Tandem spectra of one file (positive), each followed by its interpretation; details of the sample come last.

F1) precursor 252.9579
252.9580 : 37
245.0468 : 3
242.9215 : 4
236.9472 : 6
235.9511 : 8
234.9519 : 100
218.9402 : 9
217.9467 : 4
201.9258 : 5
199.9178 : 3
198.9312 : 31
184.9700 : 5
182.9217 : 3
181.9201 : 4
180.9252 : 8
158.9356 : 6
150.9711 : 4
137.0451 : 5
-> Likely inorganic or metal-containing ion. Eluted at 64 s.

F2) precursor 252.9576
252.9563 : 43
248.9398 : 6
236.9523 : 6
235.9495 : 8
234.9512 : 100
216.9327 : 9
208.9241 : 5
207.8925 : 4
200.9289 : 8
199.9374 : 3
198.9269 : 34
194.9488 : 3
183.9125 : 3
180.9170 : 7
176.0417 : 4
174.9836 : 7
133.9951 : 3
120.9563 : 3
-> Likely inorganic or metal-containing ion. Eluted at 99 s.

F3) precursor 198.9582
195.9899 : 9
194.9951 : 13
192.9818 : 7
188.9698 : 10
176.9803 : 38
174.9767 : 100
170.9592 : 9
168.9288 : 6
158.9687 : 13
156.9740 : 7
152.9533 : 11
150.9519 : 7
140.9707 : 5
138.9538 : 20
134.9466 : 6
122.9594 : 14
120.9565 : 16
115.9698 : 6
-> Likely inorganic or metal-containing ion. Eluted at 125 s.

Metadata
Mass spectrometer: maXis 4G
This injection: run type: blank
Project: Bile acids gavage experiment
Keywords: bile acids, mice
